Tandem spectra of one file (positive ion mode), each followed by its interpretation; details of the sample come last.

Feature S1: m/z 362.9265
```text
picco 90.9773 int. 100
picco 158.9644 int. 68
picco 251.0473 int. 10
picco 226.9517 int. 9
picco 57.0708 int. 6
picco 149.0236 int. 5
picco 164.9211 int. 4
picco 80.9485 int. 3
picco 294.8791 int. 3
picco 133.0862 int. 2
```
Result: Probably not a sample metabolite as such: salt cluster ion, C5H5O10Na6+. (p = 0.94). RT = 309 s Collision energy 27.5.

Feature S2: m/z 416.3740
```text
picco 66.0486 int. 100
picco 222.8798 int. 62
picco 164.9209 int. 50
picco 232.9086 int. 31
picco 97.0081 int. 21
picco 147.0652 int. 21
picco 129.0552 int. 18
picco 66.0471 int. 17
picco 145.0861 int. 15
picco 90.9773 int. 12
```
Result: Ion formula probably C24H50NO4+. Much of the strong signal is not assigned to this ion. RT = 301 s Collision energy 27.5.

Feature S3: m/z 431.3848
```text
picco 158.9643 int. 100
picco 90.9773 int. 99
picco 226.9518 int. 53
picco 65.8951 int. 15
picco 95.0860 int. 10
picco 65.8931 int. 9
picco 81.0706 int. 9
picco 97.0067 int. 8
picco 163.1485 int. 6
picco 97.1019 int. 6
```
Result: Low-mass fragments fit 163.1485 C12H19+, 97.1019 C7H13+, 95.0860 C7H11+. The spectrum may be mixed. RT = 305 s Collision energy 27.5.

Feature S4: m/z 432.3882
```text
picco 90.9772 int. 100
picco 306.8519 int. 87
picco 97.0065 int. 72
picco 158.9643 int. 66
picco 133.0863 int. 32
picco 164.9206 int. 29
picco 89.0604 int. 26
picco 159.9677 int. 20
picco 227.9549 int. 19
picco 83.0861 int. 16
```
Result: Low-mass fragments fit 133.0863 C6H13O3+, 89.0604 C4H9O2+, 83.0861 C6H11+. RT = 306 s Collision energy 27.5.

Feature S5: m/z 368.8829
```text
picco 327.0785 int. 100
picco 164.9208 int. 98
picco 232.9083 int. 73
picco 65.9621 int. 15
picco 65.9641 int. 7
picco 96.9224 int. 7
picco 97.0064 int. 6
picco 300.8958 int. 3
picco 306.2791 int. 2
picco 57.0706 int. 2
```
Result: Likely inorganic or metal-containing ion. (p = 0.80) The spectrum may be mixed. RT = 303 s Collision energy 27.5.

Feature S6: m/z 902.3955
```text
picco 119.0859 int. 100 <C9H11+>
picco 689.2434 int. 49 <C38H43O8P2+>
picco 807.3209 int. 37 <C47H53O8P2+>
picco 649.2123 int. 33 <C35H39O8P2+>
picco 767.2913 int. 33 <C44H49O8P2+>
picco 885.3676 int. 32
picco 91.0547 int. 18 <C7H7+>
picco 571.1651 int. 18 <C29H33O8P2+>
picco 729.2736 int. 14
picco 97.0075 int. 13
```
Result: Ion formula probably C53H62NO8P2+. This ion alone may not settle the call. (p = 0.65). RT = 300 s Collision energy 27.5.

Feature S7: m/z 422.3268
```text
picco 149.0236 int. 100 <C8H5O3+>
picco 167.0342 int. 32 <C8H7O4+>
picco 90.9773 int. 25
picco 82.9456 int. 24
picco 71.0864 int. 21 <C5H11+>
picco 66.0680 int. 18
picco 57.0708 int. 17 <C4H9+>
picco 158.9644 int. 17
picco 209.0812 int. 16 <C11H13O4+>
picco 218.9201 int. 15
```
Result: Likely formula C25H40O4 ([M+NH4]+, ion C25H44NO4+). Class: Benzene and substituted derivatives. (p = 0.70). RT = 307 s Collision energy 27.5.
Ranked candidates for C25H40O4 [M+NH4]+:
  4% 3-O-nonyl 1-O-octyl benzene-1,3-dicarboxylate, CCCCCCCCCOC(=O)c1cccc(C(=O)OCCCCCCCC)c1
  4% 1-O-propyl 3-O-tetradecyl benzene-1,3-dicarboxylate, CCCCCCCCCCCCCCOC(=O)c1cccc(C(=O)OCCC)c1
  4% 1-O-propyl 4-O-tetradecyl benzene-1,4-dicarboxylate, CCCCCCCCCCCCCCOC(=O)c1ccc(C(=O)OCCC)cc1
  88% other

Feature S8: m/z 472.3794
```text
picco 203.0706 int. 100 <C12H11O3+>
picco 66.0500 int. 45
picco 259.1332 int. 28 <C16H19O3+>
picco 66.0480 int. 23
picco 97.0076 int. 22
picco 57.0708 int. 15 <C4H9+>
picco 80.9486 int. 12
picco 463.8291 int. 8
picco 74.0972 int. 7
picco 85.0510 int. 6
```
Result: The ion is C30H50NO3+. This scan alone may not settle the call. (p = 0.96). RT = 297 s Collision energy 27.5.

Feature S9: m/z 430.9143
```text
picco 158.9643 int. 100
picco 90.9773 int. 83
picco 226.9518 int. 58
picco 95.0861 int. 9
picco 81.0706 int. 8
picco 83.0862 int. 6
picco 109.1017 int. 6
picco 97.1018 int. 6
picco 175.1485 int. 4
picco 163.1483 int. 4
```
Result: Probably not a sample metabolite as such: salt cluster ion, C6H6O12Na7+. (p = 0.84) The spectrum may be mixed. RT = 306 s Collision energy 27.5.

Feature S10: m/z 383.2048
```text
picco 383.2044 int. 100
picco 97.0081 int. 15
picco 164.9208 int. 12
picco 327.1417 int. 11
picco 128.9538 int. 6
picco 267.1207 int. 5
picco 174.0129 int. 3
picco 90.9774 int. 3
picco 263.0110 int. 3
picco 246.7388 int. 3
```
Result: Ion formula probably C18H32NaO7+. RT = 299 s Collision energy 27.5.

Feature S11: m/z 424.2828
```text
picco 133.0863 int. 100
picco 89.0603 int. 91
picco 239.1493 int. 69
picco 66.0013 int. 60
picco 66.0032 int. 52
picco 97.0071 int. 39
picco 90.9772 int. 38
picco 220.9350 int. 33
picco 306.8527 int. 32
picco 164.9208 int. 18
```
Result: Low-mass fragments fit 133.0863 C6H13O3+, 89.0603 C4H9O2+. Formula candidates: C20H43NO6P+ 0.18. RT = 308 s Collision energy 27.5.

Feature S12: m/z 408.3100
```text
picco 81.0192 int. 100 <CH5O4+>
picco 250.1782 int. 70 <C13H25NNaO2+>
picco 195.1230 int. 64
picco 89.0603 int. 56
picco 251.0471 int. 53
picco 133.0862 int. 51
picco 94.0270 int. 48 <C3H5NNaO+>
picco 113.0089 int. 38
picco 206.1521 int. 19 <C11H21NNaO+>
picco 136.0738 int. 18 <C6H11NNaO+>
```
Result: Ion formula probably C22H43NNaO4+. (p = 0.67) The spectrum may be mixed. RT = 305 s Collision energy 27.5.

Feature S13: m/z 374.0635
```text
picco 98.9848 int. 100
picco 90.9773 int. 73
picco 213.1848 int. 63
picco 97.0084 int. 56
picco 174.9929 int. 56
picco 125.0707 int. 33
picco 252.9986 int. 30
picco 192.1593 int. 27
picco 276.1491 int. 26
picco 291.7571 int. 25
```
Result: Likely inorganic or metal-containing ion. This scan alone may not settle the call. (p = 0.78) The spectrum may be mixed. RT = 297 s Collision energy 27.5.

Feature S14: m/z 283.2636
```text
picco 283.2637 int. 100 <C18H35O2+ precursor>
picco 164.9209 int. 50
picco 95.0862 int. 41 <C7H11+>
picco 97.0070 int. 34
picco 109.1017 int. 27 <C8H13+>
picco 81.0706 int. 27 <C6H9+>
picco 89.0603 int. 22
picco 135.1173 int. 19 <C10H15+>
picco 69.0706 int. 18 <C5H9+>
picco 83.0862 int. 16 <C6H11+>
```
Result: Likely formula C18H34O2 ([M+H]+, ion C18H35O2+). (p = 0.91). RT = 302 s Collision energy 27.5.

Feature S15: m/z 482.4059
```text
picco 133.0862 int. 100
picco 89.0603 int. 95
picco 283.1756 int. 31 <C12H27O7+>
picco 177.1124 int. 23
picco 97.0062 int. 12
picco 149.1175 int. 11 <C7H17O3+>
picco 306.8524 int. 10
picco 164.9207 int. 9
picco 97.0092 int. 6
picco 82.9455 int. 6
```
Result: Likely formula C25H52O7 ([M+NH4]+, ion C25H56NO7+). Class: Organooxygen compounds. (p = 0.87). RT = 299 s Collision energy 27.5.
Ranked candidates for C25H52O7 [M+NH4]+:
  27% CCCCCCCCCCCCCOCCOCCOCCOCCOCCOCCO
  8% CCCCCCCCCCCC(C)OCCOCCOCCOCCOCCOCCO (in silico)
  65% other

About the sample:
Organism or sample type: Homo sapiens
Instrument: Thermo Q Exactive Orbitrap
Study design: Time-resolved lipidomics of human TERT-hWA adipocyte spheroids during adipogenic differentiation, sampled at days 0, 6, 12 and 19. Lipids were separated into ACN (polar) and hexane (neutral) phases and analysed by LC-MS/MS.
Extract: ACN phase
Time: day 12
Material: Adipocyte spheroids
Treatment: adipogenic differentiation cocktail
Method: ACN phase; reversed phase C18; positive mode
Strain: TERT-hWA
Title: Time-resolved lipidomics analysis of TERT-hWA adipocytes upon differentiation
